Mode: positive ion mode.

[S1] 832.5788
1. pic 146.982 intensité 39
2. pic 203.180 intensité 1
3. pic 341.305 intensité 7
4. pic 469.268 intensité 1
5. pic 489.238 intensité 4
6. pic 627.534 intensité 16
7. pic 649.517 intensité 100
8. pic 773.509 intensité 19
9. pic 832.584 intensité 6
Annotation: A weak lead: PC 38:4, C46H84NO8P, [M+Na]+. Elutes at 1235 s.
Peak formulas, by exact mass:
832.584 = C46H84NNaO8P+ precursor
773.509 = C43H75NaO8P+ loss of C3H9N
341.305 = C21H41O3+
146.982 = C2H5NaO4P+

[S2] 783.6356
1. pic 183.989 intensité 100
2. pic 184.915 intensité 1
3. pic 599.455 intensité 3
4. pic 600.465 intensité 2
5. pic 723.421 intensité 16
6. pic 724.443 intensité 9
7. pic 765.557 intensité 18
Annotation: C45H88N2O6P+; most likely C45H87N2O6P as [M+H]+. No structure assigned. This scan alone may not settle the call. Elutes at 1239 s.

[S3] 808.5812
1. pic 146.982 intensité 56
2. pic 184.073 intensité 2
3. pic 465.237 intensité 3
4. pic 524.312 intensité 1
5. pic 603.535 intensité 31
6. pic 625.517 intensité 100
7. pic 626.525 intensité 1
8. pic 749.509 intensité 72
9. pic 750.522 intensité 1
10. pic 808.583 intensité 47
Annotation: Ion formula probably C44H84NNaO8P+. Elutes at 1245 s.
Peak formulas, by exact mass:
808.583 = C44H84NNaO8P+ precursor
749.509 = C41H75NaO8P+ loss of C3H9N
603.535 = C39H71O4+
146.982 = C2H5NaO4P+

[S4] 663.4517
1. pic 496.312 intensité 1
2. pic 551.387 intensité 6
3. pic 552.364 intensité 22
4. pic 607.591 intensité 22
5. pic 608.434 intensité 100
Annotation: [M+H]+ of C42H63O4P, probably Tris(2,4-di-tert-butylphenyl)phosphate, CC(C)(C)c1ccc(OP(=O)(Oc2ccc(C(C)(C)C)cc2C(C)(C)C)Oc2ccc(C(C)(C)C)cc2C(C)(C)C)c(C(C)(C)C)c1. Likely class: Organic phosphoric acids and derivatives. This scan alone may not settle the call. Elutes at 1262 s.
Peak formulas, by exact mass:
608.434 = C39H61O3P+•
Chance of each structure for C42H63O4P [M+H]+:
0.77 Tris(2,4-di-tert-butylphenyl)phosphate, CC(C)(C)c1ccc(OP(=O)(Oc2ccc(C(C)(C)C)cc2C(C)(C)C)Oc2ccc(C(C)(C)C)cc2C(C)(C)C)c(C(C)(C)C)c1
0.23 other

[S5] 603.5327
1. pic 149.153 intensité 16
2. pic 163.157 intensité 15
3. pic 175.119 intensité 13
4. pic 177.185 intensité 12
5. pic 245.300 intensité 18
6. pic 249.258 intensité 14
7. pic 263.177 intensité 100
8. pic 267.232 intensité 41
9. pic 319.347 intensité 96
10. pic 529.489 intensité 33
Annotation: Ion formula probably C39H71O4+. Some main peaks are unassigned, so the spectrum may be mixed. Elutes at 1273 s.

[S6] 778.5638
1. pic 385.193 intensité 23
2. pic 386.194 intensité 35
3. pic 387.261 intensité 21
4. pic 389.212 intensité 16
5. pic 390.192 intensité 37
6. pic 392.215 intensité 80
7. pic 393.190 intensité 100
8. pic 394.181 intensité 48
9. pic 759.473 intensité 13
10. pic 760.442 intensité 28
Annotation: Ion formula probably C45H79NO7P+. What was isolated is the M+2 isotope of that ion. Elutes at 1284 s.

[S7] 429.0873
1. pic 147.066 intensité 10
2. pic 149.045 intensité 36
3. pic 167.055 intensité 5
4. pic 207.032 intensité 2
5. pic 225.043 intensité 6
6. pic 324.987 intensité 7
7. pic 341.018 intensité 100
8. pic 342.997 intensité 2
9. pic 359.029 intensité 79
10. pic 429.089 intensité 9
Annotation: Reads as siloxane background ion. Elutes at 1292 s.

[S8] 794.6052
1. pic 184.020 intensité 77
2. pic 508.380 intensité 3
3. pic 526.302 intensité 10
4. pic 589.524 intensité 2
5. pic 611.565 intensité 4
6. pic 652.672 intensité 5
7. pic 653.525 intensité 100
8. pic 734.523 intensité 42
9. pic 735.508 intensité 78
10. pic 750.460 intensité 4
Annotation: Ion formula probably C46H85NO7P+. This scan alone may not settle the call. Some main peaks are unassigned, so the spectrum may be mixed. Elutes at 1293 s.

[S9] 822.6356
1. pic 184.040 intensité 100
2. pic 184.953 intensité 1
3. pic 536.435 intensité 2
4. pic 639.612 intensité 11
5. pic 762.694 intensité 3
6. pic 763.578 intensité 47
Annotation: A weak lead: PC O-40:5, C48H88NO7P, [M+H]+. This scan alone may not settle the call. Elutes at 1299 s.
Peak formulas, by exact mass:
184.040 = C11H6NO2+

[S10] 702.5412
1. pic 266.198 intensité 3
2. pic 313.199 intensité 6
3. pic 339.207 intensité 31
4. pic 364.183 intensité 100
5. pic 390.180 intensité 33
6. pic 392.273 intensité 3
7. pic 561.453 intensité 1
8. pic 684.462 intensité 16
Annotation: The ion is C39H77NO7P+. This scan alone may not settle the call. Elutes at 1302 s.

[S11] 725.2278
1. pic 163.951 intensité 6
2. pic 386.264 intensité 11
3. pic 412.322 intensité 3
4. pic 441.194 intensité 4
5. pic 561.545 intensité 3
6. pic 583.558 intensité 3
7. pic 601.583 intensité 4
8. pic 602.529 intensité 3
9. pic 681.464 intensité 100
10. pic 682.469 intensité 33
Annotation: Ion formula probably C33H41O18+. This scan alone may not settle the call. Some main peaks are unassigned, so the spectrum may be mixed. Elutes at 1302 s.

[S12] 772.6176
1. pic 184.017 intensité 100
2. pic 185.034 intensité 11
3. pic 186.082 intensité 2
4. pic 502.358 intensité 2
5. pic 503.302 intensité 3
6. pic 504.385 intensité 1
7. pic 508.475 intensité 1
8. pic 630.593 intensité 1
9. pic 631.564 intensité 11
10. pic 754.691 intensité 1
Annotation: Ion formula probably C44H87NO7P+. This scan alone may not settle the call. Elutes at 1304 s.

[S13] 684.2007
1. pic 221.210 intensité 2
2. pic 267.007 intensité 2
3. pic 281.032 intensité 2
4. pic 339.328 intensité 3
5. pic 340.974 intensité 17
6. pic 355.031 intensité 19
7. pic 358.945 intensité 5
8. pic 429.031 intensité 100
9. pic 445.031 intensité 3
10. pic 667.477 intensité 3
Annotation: Reads as siloxane background ion. This scan alone may not settle the call. Elutes at 1308 s.

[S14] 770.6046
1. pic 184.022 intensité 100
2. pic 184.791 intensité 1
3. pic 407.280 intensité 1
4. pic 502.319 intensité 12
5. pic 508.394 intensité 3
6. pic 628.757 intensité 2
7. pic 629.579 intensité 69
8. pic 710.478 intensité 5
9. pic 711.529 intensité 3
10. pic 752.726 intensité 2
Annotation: Ion formula probably C44H85NO7P+. Some main peaks are unassigned, so the spectrum may be mixed. Elutes at 1308 s.

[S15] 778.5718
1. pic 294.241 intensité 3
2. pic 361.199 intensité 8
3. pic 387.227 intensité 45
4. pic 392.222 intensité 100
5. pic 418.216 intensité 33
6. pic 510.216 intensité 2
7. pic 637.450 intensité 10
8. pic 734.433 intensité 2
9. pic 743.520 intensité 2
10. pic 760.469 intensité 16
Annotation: The ion is C45H81NO7P+. This scan alone may not settle the call. Elutes at 1309 s.

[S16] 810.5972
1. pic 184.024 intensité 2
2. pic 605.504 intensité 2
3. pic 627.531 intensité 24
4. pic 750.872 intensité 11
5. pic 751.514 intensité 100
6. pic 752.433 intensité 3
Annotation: Ion formula probably C44H86NNaO8P+. This scan alone may not settle the call. Elutes at 1315 s.

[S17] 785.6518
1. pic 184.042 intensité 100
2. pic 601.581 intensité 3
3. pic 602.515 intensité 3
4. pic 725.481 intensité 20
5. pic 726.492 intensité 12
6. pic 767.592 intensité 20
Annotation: Ion formula probably C45H90N2O6P+. Elutes at 1316 s.

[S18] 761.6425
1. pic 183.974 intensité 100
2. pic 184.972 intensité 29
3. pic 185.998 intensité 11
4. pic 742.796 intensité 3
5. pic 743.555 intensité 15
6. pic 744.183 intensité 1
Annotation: Ion formula probably C43H88N2O6P+. What was isolated is the M+2 isotope of that ion. Elutes at 1319 s.

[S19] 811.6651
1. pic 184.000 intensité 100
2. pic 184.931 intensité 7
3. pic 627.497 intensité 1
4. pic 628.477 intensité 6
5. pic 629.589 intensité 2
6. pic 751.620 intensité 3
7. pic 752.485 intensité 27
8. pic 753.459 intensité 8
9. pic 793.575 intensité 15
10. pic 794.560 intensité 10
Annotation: Likely the lipid SM 42:3;O2 (C47H91N2O6P, [M+H]+). This scan alone may not settle the call. Elutes at 1325 s.
Peak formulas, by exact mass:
184.000 = C3H7NO6P+

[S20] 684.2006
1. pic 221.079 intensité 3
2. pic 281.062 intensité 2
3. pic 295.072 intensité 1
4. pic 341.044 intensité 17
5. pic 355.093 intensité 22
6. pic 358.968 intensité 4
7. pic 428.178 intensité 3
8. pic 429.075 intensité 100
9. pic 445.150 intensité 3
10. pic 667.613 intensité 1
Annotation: Reads as siloxane background ion. This scan alone may not settle the call. Elutes at 1328 s.

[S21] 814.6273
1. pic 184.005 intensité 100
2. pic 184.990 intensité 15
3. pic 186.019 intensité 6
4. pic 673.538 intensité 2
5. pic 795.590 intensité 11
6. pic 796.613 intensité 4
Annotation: Ion formula probably C46H89NO8P+. This scan alone may not settle the call. Some main peaks are unassigned, so the spectrum may be mixed. Elutes at 1329 s.

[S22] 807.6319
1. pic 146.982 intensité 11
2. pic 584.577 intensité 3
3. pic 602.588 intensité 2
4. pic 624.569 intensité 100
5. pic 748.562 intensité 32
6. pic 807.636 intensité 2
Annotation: A weak lead: SM 40:2;O2, C45H89N2O6P, [M+Na]+. Elutes at 1334 s.
Peak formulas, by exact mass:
807.636 = C45H89N2NaO6P+ precursor
748.562 = C42H80NNaO6P+ loss of C3H9N
146.982 = C2H5NaO4P+

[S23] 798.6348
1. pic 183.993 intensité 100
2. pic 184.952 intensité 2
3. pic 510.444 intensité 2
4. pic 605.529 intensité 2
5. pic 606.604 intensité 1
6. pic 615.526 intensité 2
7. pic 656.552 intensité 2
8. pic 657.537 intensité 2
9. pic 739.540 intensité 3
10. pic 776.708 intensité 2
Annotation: Ion formula probably C46H89NO7P+. This scan alone may not settle the call. Elutes at 1336 s.

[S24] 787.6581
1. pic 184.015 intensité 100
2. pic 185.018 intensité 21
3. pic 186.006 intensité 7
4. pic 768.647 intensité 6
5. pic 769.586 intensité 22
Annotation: A weak lead: SM 40:2;O2, C45H89N2O6P, [M+H]+. What was isolated is the M+2 isotope of that ion. Elutes at 1337 s.

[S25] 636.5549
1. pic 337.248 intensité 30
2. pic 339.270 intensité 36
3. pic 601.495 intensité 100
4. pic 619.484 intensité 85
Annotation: Ion formula probably C39H74NO5+. Some main peaks are unassigned, so the spectrum may be mixed. Elutes at 1342 s.

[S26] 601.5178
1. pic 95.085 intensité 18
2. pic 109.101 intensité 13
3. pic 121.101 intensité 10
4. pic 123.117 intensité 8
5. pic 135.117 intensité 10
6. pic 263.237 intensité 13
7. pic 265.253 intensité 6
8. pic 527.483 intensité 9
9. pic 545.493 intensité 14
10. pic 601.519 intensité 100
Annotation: Ion formula probably C39H69O4+. Elutes at 1342 s.
Peak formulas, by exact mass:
601.519 = C39H69O4+ precursor
545.493 = C36H65O3+ loss of C3H4O
527.483 = C36H63O2+ loss of C3H6O2
265.253 = C18H33O+
263.237 = C18H31O+
135.117 = C10H15+
123.117 = C9H15+
121.101 = C9H13+
109.101 = C8H13+
95.085 = C7H11+

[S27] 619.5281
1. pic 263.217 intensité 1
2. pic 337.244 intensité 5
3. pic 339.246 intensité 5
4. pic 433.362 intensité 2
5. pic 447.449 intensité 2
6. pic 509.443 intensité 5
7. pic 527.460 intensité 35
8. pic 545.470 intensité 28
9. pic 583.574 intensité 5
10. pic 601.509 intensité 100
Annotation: Ion formula probably C39H71O5+. This scan alone may not settle the call. Elutes at 1344 s.

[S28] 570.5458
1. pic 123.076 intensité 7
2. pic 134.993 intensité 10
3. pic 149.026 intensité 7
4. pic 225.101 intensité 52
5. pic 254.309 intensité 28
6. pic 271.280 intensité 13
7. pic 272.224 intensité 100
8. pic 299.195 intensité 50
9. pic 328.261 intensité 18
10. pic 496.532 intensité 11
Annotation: Ion formula probably C35H72NO4+. This scan alone may not settle the call. Elutes at 1357 s.

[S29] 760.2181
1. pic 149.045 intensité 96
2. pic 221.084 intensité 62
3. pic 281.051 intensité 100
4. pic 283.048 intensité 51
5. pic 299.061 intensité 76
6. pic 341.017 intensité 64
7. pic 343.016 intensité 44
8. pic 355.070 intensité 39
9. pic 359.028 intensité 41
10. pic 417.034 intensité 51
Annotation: Small ions: 149.045 C5H9O5+. Elutes at 1361 s.

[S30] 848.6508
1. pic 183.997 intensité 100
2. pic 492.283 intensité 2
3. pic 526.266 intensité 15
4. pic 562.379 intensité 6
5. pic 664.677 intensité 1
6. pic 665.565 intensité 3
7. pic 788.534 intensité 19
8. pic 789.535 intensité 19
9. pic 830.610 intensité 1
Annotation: Ion formula probably C50H91NO7P+. This scan alone may not settle the call. Some main peaks are unassigned, so the spectrum may be mixed. Elutes at 1361 s.

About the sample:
Sample origin: Homo sapiens
Mass spectrometer: LTQ Velos ETD
Study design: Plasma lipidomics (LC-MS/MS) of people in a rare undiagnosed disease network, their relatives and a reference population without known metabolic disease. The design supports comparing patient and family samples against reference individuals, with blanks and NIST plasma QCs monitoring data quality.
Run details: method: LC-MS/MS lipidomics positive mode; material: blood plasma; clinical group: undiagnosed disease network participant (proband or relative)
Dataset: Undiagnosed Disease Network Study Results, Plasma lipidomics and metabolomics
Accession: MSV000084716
